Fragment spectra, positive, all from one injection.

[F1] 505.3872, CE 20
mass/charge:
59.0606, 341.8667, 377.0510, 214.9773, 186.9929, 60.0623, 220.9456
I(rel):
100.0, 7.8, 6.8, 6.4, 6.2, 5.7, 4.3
Ion formula probably C26H53N2O7+. This ion alone may not settle the call. Estimated probability 0.87. tR 14.2 min.
Annotated peaks: m/z 59.0606 C2H7N2+

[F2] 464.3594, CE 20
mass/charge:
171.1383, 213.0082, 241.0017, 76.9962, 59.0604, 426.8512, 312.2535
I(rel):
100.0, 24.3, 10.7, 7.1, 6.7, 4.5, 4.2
[M+NH4]+ of C24H46O7; best candidate, uncertain: Tetraethylene glycol di(2-ethylhexanoate), CCCCC(CC)C(=O)OCCOCCOCCOCCOC(=O)C(CC)CCCC. Estimated probability 0.65. tR 13.9 min.
Annotated peaks: m/z 171.1383 C10H19O2+
Candidates for C24H46O7 [M+NH4]+, with the chance of each: Tetraethylene glycol di(2-ethylhexanoate), CCCCC(CC)C(=O)OCCOCCOCCOCCOC(=O)C(CC)CCCC: 0.65 | 2-[2-[2-(2-octanoyloxyethoxy)ethoxy]ethoxy]ethyl octanoate, CCCCCCCC(=O)OCCOCCOCCOCCOC(=O)CCCCCCC: 0.04 | CCCCCCCC(=O)OCCOCCOCCOCCOC(=O)C(CC)CCCC: 0.03 | something else: 0.28

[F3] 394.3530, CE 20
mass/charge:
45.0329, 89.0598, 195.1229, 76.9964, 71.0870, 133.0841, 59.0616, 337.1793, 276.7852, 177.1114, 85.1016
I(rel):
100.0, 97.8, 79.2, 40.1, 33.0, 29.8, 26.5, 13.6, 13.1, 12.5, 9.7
Ion formula probably C21H48NO5+. This spectrum alone may not be enough to confirm it. Estimated probability 0.57. tR 15.6 min.
Annotated peaks: m/z 45.0329 C2H5O+ | m/z 85.1016 C6H13+ | m/z 195.1229 C8H19O5+

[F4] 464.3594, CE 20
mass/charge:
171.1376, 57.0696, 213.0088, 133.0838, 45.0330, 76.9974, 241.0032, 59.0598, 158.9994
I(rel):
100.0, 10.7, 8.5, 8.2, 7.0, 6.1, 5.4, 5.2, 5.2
[M+NH4]+ of C24H46O7; best candidate, uncertain: Tetraethylene glycol di(2-ethylhexanoate), CCCCC(CC)C(=O)OCCOCCOCCOCCOC(=O)C(CC)CCCC. Estimated probability 0.65. tR 15.8 min.
Annotated peaks: m/z 45.0330 C2H5O+ | m/z 57.0696 C4H9+ | m/z 171.1376 C10H19O2+
Candidates for C24H46O7 [M+NH4]+, with the chance of each: Tetraethylene glycol di(2-ethylhexanoate), CCCCC(CC)C(=O)OCCOCCOCCOCCOC(=O)C(CC)CCCC: 0.65 | 2-[2-[2-(2-octanoyloxyethoxy)ethoxy]ethoxy]ethyl octanoate, CCCCCCCC(=O)OCCOCCOCCOCCOC(=O)CCCCCCC: 0.04 | CCCCCCCC(=O)OCCOCCOCCOCCOC(=O)C(CC)CCCC: 0.03 | something else: 0.28

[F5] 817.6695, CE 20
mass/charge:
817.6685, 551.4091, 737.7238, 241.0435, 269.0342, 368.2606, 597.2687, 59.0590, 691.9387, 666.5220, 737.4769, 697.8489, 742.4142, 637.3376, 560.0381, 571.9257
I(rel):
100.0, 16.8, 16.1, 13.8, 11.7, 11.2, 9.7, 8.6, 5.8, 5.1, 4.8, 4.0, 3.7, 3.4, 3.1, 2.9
Composition C49H94KO6+; not identified further. This ion alone may not settle the call. tR 14.0 min.

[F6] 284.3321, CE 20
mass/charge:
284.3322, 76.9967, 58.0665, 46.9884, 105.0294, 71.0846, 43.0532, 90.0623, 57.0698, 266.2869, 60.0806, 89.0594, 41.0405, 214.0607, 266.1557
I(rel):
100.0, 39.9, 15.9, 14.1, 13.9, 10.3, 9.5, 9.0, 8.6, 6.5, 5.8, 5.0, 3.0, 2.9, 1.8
Ion formula probably C19H42N+. A better scan would help confirm this. tR 15.8 min.

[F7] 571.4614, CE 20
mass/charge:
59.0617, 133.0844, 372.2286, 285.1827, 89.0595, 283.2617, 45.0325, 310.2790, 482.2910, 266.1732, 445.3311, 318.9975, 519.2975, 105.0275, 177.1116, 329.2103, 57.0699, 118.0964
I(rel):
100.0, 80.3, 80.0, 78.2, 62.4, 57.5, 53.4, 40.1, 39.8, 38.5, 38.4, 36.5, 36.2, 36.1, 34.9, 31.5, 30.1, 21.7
Small ions: 89.0595 C4H9O2+, 57.0699 C4H9+. Commonly read as 89.0595 (polyethylene glycol unit), though other structures fit. tR 15.1 min.

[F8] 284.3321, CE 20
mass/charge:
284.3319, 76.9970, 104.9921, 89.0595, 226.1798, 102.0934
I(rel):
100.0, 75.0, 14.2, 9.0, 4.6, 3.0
Ion formula probably C19H42N+. A better scan would help confirm this. The spectrum may be mixed. tR 14.4 min.

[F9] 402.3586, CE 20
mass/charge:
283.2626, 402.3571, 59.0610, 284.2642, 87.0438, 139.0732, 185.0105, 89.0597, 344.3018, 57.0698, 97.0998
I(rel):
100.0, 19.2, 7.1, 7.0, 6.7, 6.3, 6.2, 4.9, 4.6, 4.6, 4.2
Ion formula probably C23H48NO4+. This spectrum alone may not be enough to confirm it. Estimated probability 0.69. tR 14.6 min.
Annotated peaks: m/z 57.0698 C4H9+ | m/z 87.0438 C4H7O2+ | m/z 283.2626 C18H35O2+ | m/z 402.3571 precursor
Candidates for C23H48NO4 [M]+, with the chance of each: 2-hexadecanoyloxyethyl-bis(2-hydroxyethyl)-methylazanium, CCCCCCCCCCCCCCCC(=O)OCC[N+](C)(CCO)CCO: 0.43 | something else: 0.57

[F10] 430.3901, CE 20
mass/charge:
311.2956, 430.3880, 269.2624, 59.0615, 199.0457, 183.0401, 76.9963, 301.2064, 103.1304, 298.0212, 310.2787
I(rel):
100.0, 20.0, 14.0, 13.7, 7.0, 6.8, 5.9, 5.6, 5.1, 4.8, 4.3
Ion formula probably C25H52NO4+. A better scan would help confirm this. tR 16.2 min.

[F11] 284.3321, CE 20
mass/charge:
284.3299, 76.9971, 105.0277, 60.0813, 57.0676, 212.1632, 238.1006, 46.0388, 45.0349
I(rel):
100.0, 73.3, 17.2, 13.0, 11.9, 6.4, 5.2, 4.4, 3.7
Ion formula probably C19H42N+. tR 15.5 min.

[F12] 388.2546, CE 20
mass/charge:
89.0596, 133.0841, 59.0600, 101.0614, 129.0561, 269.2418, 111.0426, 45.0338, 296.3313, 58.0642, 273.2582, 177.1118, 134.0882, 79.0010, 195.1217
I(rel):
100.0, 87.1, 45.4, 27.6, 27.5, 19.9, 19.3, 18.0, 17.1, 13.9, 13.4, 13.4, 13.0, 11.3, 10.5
Ion formula probably C16H38NO9+. This spectrum alone may not be enough to confirm it. tR 15.5 min.

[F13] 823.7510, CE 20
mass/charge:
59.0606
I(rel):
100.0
Ion formula probably C50H99N2O6+. This ion alone may not settle the call. Estimated probability 0.81. tR 13.8 min.
Annotated peaks: m/z 59.0606 C2H7N2+

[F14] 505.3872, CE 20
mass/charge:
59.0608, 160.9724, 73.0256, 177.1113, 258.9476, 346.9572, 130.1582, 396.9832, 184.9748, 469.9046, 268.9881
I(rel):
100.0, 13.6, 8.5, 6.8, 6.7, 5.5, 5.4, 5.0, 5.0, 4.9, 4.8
Ion formula probably C26H53N2O7+. This ion alone may not settle the call. Estimated probability 0.78. tR 15.2 min.
Annotated peaks: m/z 59.0608 C2H7N2+ | m/z 130.1582 C8H20N+ | m/z 160.9724 C4HO7+

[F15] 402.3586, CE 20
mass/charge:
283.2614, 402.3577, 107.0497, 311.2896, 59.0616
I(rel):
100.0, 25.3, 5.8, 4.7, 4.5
Ion formula probably C23H48NO4+. This spectrum alone may not be enough to confirm it. tR 15.0 min.

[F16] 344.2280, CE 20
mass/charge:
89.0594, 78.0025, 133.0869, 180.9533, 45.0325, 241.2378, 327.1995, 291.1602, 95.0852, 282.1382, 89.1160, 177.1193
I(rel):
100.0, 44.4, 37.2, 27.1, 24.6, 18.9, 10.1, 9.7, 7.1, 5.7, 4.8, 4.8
[M+NH4]+ of C14H30O8; best candidate, uncertain: heptaethylene glycol, OCCOCCOCCOCCOCCOCCOCCO. tR 15.9 min.

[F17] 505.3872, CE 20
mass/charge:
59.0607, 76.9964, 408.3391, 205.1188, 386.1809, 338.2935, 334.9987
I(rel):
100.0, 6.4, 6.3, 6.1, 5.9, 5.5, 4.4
Ion formula probably C26H53N2O7+. This ion alone may not settle the call. Estimated probability 0.72. tR 15.9 min.
Annotated peaks: m/z 59.0607 C2H7N2+ | m/z 205.1188 C8H17N2O4+

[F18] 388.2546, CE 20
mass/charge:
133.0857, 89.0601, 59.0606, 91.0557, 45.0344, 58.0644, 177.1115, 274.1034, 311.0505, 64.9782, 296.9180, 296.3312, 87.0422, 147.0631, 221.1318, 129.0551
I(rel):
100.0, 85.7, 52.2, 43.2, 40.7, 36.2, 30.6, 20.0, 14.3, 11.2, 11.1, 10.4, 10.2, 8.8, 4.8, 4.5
Ion formula probably C16H38NO9+. This spectrum alone may not be enough to confirm it. Estimated probability 0.68. The spectrum may be mixed. tR 16.2 min.
Annotated peaks: m/z 45.0344 C2H5O+ | m/z 89.0601 C4H9O2+ | m/z 129.0551 C6H9O3+ | m/z 133.0857 C6H13O3+ | m/z 177.1115 C8H17O4+

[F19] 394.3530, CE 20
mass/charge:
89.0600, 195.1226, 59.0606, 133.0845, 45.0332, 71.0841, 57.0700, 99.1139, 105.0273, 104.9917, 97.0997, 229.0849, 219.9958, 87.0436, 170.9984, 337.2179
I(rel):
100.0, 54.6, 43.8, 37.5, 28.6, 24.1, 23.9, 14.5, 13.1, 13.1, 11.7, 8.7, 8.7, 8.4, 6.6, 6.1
Small ions: 89.0600 C4H9O2+, 87.0436 C4H7O2+, 59.0606 C2H7N2+, 57.0700 C4H9+, 45.0332 C2H5O+. Commonly read as 89.0600 (polyethylene glycol unit), though other structures fit. tR 16.2 min.

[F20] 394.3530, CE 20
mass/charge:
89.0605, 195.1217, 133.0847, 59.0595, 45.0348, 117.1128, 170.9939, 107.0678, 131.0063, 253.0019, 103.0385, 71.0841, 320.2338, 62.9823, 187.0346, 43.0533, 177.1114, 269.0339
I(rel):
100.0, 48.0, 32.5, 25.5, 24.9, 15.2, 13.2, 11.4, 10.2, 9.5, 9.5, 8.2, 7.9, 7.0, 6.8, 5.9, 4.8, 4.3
C21H48NO5+; most likely C21H44O5 as [M+NH4]+. No structure assigned. Likely class: Organooxygen compounds. A better scan would help confirm this. Estimated probability 0.90. tR 14.8 min.
Annotated peaks: m/z 43.0533 C3H7+ | m/z 103.0385 C4H7O3+ | m/z 195.1217 C8H19O5+
Candidates for C21H44O5 [M+NH4]+, with the chance of each: 2-[2-[2-(2-tridecoxyethoxy)ethoxy]ethoxy]ethanol, CCCCCCCCCCCCCOCCOCCOCCOCCO: 0.25 | CCCCCCCCCCCC(C)OCCOCCOCCOCCO (in silico): 0.03 | something else: 0.72

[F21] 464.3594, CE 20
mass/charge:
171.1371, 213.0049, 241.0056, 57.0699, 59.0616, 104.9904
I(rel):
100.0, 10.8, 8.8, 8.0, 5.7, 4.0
[M+NH4]+ of C24H46O7; best candidate, uncertain: Tetraethylene glycol di(2-ethylhexanoate), CCCCC(CC)C(=O)OCCOCCOCCOCCOC(=O)C(CC)CCCC. Estimated probability 0.65. tR 14.7 min.
Annotated peaks: m/z 57.0699 C4H9+ | m/z 171.1371 C10H19O2+
Candidates for C24H46O7 [M+NH4]+, with the chance of each: Tetraethylene glycol di(2-ethylhexanoate), CCCCC(CC)C(=O)OCCOCCOCCOCCOC(=O)C(CC)CCCC: 0.65 | 2-[2-[2-(2-octanoyloxyethoxy)ethoxy]ethoxy]ethyl octanoate, CCCCCCCC(=O)OCCOCCOCCOCCOC(=O)CCCCCCC: 0.04 | CCCCCCCC(=O)OCCOCCOCCOCCOC(=O)C(CC)CCCC: 0.03 | something else: 0.28

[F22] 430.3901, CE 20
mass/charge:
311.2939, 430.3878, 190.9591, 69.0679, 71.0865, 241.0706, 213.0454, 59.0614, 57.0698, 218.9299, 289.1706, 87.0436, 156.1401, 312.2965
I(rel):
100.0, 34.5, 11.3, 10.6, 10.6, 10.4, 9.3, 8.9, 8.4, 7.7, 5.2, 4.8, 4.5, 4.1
Small ions: 57.0698 C4H9+. Tentative formulas, best first: C25H52NO4+ 0.39. tR 14.3 min.

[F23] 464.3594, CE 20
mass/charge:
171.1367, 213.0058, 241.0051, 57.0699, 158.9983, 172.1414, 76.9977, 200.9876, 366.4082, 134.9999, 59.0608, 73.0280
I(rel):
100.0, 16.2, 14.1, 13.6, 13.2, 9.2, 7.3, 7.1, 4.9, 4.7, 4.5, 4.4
Ion formula probably C24H50NO7+. This spectrum alone may not be enough to confirm it. tR 15.2 min.

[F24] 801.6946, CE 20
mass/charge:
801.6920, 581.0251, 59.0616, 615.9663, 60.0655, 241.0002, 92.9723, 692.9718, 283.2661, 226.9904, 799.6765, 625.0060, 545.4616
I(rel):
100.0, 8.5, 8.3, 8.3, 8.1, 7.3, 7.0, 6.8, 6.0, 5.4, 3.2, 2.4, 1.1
Ion formula probably C49H94NaO6+. This ion alone may not settle the call. tR 14.1 min.

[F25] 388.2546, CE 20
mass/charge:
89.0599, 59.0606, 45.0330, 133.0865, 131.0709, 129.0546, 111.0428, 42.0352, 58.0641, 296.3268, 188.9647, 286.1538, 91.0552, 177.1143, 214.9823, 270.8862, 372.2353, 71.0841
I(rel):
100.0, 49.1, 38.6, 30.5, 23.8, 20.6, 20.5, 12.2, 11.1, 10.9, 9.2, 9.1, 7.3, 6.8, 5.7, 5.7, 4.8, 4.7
Likely Octaethylene glycol, OCCOCCOCCOCCOCCOCCOCCOCCO (C16H34O9, [M+NH4]+). Likely class: Organooxygen compounds. A better scan would help confirm this. Estimated probability 0.81. The spectrum may be mixed. tR 14.9 min.
Annotated peaks: m/z 45.0330 C2H5O+ | m/z 89.0599 C4H9O2+ from *CCOCCO | m/z 129.0546 C6H9O3+ | m/z 131.0709 C6H11O3+ | m/z 133.0865 C6H13O3+ from *CCOCCOCCO
Candidates for C16H34O9 [M+NH4]+, with the chance of each: Octaethylene glycol, OCCOCCOCCOCCOCCOCCOCCOCCO: 0.81 | something else: 0.19

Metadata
Source given for the study: Mesocricetus auratus
MS platform: Agilent 6545 QTOF
This injection: material: Brain; chromatography: Reversed phase; Agilent InfinityLab Poroshell 120 EC-C18 (100 x 3mm,2.7um)
Dataset: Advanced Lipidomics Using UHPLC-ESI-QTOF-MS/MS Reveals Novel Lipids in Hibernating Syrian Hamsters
